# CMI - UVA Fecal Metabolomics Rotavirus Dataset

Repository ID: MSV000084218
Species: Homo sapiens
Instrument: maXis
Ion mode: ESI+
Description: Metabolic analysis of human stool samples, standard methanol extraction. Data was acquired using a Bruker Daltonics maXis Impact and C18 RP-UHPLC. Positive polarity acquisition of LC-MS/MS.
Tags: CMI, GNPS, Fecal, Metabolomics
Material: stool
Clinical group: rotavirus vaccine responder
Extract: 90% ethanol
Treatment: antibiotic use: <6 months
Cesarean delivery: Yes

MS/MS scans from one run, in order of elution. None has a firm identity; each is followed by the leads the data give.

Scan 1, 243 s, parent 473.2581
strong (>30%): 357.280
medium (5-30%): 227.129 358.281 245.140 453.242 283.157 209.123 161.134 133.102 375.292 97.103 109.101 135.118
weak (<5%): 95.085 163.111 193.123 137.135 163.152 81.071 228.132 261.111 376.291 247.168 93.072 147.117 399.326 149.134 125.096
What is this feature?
Likely formula C24H40O7S ([M+H]+, ion C24H41O7S+).

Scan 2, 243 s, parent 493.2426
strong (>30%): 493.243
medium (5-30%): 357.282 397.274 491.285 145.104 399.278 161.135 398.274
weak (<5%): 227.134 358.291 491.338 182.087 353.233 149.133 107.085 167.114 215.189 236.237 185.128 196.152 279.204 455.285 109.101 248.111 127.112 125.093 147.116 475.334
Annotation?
Best ion formula, uncertain: C24H38NaO9+. Another ion of the same compound would help confirm this.

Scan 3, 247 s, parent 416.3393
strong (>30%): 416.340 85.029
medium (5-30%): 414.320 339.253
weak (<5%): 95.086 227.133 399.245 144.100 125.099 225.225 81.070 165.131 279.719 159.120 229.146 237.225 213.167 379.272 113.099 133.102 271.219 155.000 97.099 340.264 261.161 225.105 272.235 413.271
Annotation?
Best ion formula, uncertain: C23H46NO5+. Confidence 0.80.
Fragment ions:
  416.340 = C23H46NO5+ precursor
  237.225 = C16H29O+ (loss of C7H17NO4)
  229.146 = C12H21O4+ (loss of C11H25NO)
  225.225 = C15H29O+ (loss of C8H17NO4)
  213.167 = C16H21+
  133.102 = C10H13+
  95.086 = C7H11+
  85.029 = C4H5O2+
  81.070 = C6H9+

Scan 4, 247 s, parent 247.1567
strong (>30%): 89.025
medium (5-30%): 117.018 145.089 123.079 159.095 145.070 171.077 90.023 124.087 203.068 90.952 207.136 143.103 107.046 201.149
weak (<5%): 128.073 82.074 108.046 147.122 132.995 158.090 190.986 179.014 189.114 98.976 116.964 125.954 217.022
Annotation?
Best ion formula, uncertain: C12H23O5+. This scan alone may not settle the call. Confidence 0.88.
Chance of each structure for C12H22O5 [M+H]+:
  butyl 2-(2-butoxy-2-oxoethoxy)acetate, CCCCOC(=O)COCC(=O)OCCCC: 26%
  dibutyl (s)-malate, CCCCOC(=O)CC(O)C(=O)OCCCC: 7%
  none of these: 67%
Fragment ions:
  201.149 = C11H21O3+ (loss of CH2O2)
  189.114 = C9H17O4+ (loss of C3H6O)
  117.018 = C4H5O4+ (loss of C8H18O)
  89.025 = C3H5O3+ (loss of C9H18O2)

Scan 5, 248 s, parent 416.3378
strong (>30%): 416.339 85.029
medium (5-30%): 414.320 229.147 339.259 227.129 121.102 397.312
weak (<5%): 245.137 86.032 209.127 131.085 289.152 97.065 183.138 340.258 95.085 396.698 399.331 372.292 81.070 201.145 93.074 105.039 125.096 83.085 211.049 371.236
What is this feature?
Tentatively the lipid CAR 16:0;O (C23H45NO5, [M+H]+). This scan alone may not settle the call. Confidence 0.54.
Fragment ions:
  416.339 = C23H46NO5+ precursor
  229.147 = C12H21O4+ (loss of C11H25NO)
  227.129 = C12H19O4+ (loss of C11H27NO)
  183.138 = C11H19O2+
  121.102 = C9H13+
  97.065 = C6H9O+
  95.085 = C7H11+
  85.029 = C4H5O2+
  81.070 = C6H9+

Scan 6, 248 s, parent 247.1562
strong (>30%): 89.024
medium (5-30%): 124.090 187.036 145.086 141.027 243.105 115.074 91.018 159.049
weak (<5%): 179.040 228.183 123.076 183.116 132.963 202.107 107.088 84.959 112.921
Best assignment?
Likely formula C12H22O5 ([M+H]+, ion C12H23O5+). This scan alone may not settle the call. Confidence 0.87.
Chance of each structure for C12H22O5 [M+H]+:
  butyl 2-(2-butoxy-2-oxoethoxy)acetate, CCCCOC(=O)COCC(=O)OCCCC: 18%
  dibutyl (s)-malate, CCCCOC(=O)CC(O)C(=O)OCCCC: 9%
  none of these: 73%
Fragment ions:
  145.086 = C7H13O3+ (loss of C5H10O2)
  89.024 = C3H5O3+ (loss of C9H18O2)

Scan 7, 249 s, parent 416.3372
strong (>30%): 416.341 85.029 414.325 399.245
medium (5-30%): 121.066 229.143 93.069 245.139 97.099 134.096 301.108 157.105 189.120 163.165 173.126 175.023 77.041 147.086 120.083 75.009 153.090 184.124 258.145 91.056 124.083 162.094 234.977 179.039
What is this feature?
Best ion formula, uncertain: C23H46NO5+. This scan alone may not settle the call.

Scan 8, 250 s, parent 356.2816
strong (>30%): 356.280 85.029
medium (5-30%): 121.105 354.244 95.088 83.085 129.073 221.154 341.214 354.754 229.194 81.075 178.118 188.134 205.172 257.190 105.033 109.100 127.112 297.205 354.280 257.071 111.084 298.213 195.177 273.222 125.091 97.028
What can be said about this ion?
Best ion formula, uncertain: C20H38NO4+.

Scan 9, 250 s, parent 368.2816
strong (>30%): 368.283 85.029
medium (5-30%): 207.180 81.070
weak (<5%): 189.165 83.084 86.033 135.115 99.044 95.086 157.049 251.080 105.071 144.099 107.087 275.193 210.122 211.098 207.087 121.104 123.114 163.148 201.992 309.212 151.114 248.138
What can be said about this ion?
The ion is C21H38NO4+. Likely class: Fatty Acyls. This scan alone may not settle the call. Confidence 0.97.
Fragment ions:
  368.283 = C21H38NO4+ precursor
  189.165 = C14H21+ (loss of C7H17NO4)
  105.071 = C8H9+
  99.044 = C5H7O2+
  95.086 = C7H11+
  85.029 = C4H5O2+
  81.070 = C6H9+

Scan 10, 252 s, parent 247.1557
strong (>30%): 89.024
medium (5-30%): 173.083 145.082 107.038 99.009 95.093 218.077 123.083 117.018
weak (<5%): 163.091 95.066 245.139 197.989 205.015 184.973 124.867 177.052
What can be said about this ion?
Likely formula C12H22O5 ([M+H]+, ion C12H23O5+). This scan alone may not settle the call. Confidence 0.91.
Chance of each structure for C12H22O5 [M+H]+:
  dibutyl (s)-malate, CCCCOC(=O)CC(O)C(=O)OCCCC: 17%
  butyl 2-(2-butoxy-2-oxoethoxy)acetate, CCCCOC(=O)COCC(=O)OCCCC: 5%
  none of these: 78%
Fragment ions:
  173.083 = C8H13O4+ (loss of C4H10O)
  117.018 = C4H5O4+ (loss of C8H18O)
  99.009 = C4H3O3+ (loss of C8H20O2)
  89.024 = C3H5O3+ (loss of C9H18O2)

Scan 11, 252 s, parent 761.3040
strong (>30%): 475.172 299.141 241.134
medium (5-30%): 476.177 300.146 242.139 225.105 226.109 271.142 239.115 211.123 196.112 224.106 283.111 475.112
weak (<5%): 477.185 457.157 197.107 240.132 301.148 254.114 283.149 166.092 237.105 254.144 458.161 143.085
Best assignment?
Best ion formula, uncertain: C39H45N4O12+. Confidence 0.61.
Chance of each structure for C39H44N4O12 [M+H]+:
  Bilirubin glucuronide, C=CC1=C(C)C(=Cc2[nH]c(Cc3[nH]c(C=C4NC(=O)C(C)=C4C=C)c(C)c3CCC(=O)O)c(CCC(=O)OC3OC(C(=O)O)C(O)C(O)C3O)c2C)NC1=O: 16%
  C=CC1=C(C)C(=Cc2[nH]c(Cc3c(CCC(=O)O)c(C)c(C=C4NC(=O)C(C)=C4C=C)n3C3OC(C(=O)O)C(O)C(O)C3O)c(CCC(=O)O)c2C)NC1=O (in silico): 6%
  mono(glucosyluronic acid)bilirubin, C=CC1=C(C)C(=Cc2[nH]c(Cc3[nH]c(C=C4NC(=O)C(C)=C4C=C)c(C)c3CCC(=O)OC3OC(C(=O)O)C(O)C(O)C3O)c(CCC(=O)O)c2C)NC1=O: 5%
  C=CC1=C(C)C(=Cc2[nH]c(Cc3[nH]c(C=C4NC(=O)C(C)=C4C=C)c(C)c3CCC(=O)O)c(CCC(=O)OC3C(O)C(O)OC(C(=O)O)C3O)c2C)NC1=O: 3%
  none of these: 70%
Fragment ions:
  475.112 = C20H19N4O10+
  299.141 = C17H19N2O3+
  283.111 = C16H15N2O3+
  241.134 = C15H17N2O+
  226.109 = C11H16NO4+
  225.105 = C14H13N2O+
  211.123 = C14H15N2+

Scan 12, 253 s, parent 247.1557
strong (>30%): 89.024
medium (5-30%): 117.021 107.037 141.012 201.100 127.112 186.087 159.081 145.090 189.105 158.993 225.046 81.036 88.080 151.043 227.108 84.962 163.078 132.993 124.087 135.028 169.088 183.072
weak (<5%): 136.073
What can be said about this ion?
Best ion formula, uncertain: C12H23O5+. Much of the strong signal is not assigned to this ion.

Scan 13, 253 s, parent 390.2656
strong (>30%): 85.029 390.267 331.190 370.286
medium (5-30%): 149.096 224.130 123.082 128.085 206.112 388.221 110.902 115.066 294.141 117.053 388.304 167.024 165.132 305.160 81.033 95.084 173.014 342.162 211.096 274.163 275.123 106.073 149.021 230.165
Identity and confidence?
Best ion formula, uncertain: C23H36NO4+.

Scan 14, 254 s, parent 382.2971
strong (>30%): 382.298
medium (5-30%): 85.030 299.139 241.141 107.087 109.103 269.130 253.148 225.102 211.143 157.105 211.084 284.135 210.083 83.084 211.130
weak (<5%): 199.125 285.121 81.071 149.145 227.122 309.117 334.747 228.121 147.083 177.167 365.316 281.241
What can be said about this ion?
Best ion formula, uncertain: C22H40NO4+.

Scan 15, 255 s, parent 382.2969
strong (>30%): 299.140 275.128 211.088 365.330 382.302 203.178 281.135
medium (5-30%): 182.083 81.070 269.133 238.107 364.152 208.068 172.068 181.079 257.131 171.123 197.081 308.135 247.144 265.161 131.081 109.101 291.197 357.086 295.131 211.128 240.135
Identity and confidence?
Best ion formula, uncertain: C22H40NO4+. Much of the strong signal is not assigned to this ion.

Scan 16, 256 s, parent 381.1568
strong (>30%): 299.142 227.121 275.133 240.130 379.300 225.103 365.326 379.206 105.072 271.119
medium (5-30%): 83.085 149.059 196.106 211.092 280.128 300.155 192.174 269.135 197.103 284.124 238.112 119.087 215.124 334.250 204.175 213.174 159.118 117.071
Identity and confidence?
Fragments with one fitting formula: 159.118 C12H15+, 119.087 C9H11+, 117.071 C9H9+, 105.072 C8H9+.

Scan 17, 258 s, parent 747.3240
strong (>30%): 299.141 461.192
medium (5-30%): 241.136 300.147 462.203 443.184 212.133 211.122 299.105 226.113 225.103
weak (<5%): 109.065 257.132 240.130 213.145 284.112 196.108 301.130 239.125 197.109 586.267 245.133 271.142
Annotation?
Tentatively C=CC1=C(C)C(=Cc2[nH]c(Cc3[nH]c(C=C4NC(=O)C(C)=C4C=C)c(C)c3CCC(=O)OCC3OC(O)C(O)C(O)C3O)c(CCC(=O)O)c2C)NC1=O or a related isomer (C39H46N4O11, [M+H]+). Confidence 0.52.
Chance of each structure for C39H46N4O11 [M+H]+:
  C=CC1=C(C)C(=Cc2[nH]c(Cc3[nH]c(C=C4NC(=O)C(C)=C4C=C)c(C)c3CCC(=O)OCC3OC(O)C(O)C(O)C3O)c(CCC(=O)O)c2C)NC1=O: 8%
  C=CC1=C(C)C(=Cc2[nH]c(Cc3[nH]c(C=C4NC(=O)C(C)=C4C=C)c(C)c3CCC(=O)O)c(CCC(=O)OC3OC(CO)C(O)C(O)C3O)c2C)NC1=O: 8%
  C=CC1=C(C)C(=Cc2[nH]c(Cc3[nH]c(C=C4NC(=O)C(C)=C4C=C)c(C)c3CCC(=O)O)c(CCC(=O)OC3C(O)OC(CO)C(O)C3O)c2C)NC1=O (in silico): 3%
  none of these: 81%
Fragment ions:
  443.184 = C23H27N2O7+
  299.141 = C17H19N2O3+
  299.105 = C16H15N2O4+
  241.136 = C15H17N2O+
  225.103 = C14H13N2O+
  109.065 = C7H9O+

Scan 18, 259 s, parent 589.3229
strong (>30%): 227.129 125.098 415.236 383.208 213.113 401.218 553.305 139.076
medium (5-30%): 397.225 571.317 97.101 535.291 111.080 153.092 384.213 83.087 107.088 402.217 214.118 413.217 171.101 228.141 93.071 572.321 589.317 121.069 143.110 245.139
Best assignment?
Best ion formula, uncertain: C29H49O12+.
Fragment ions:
  571.317 = C29H47O11+ (loss of H2O)
  553.305 = C29H45O10+ (loss of 2 H2O)
  535.291 = C29H43O9+ (loss of 3 H2O)
  415.236 = C21H35O8+ (loss of C8H14O4)
  413.217 = C21H33O8+ (loss of C8H16O4)
  401.218 = C20H33O8+ (loss of C9H16O4)
  397.225 = C21H33O7+ (loss of C8H16O5)
  383.208 = C20H31O7+
  245.139 = C12H21O5+
  227.129 = C12H19O4+
  213.113 = C11H17O4+
  153.092 = C9H13O2+
  139.076 = C8H11O2+
  125.098 = C8H13O+
  97.101 = C7H13+
  93.071 = C7H9+
  83.087 = C6H11+

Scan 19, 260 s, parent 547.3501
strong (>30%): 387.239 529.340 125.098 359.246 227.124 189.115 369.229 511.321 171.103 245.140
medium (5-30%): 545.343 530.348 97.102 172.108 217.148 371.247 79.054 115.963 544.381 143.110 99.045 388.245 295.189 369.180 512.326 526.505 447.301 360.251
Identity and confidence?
Best ion formula, uncertain: C28H51O10+.
Fragment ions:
  529.340 = C28H49O9+ (loss of H2O)
  447.301 = C23H43O8+ (loss of C5H8O2)
  387.239 = C20H35O7+ (loss of C8H16O3)
  371.247 = C20H35O6+ (loss of C8H16O4)
  369.229 = C20H33O6+ (loss of C8H18O4)
  369.180 = C15H29O10+ (loss of C13H22)
  359.246 = C19H35O6+ (loss of C9H16O4)
  245.140 = C12H21O5+
  189.115 = C9H17O4+
  171.103 = C9H15O3+
  125.098 = C8H13O+
  99.045 = C5H7O2+
  97.102 = C7H13+
  79.054 = C6H7+
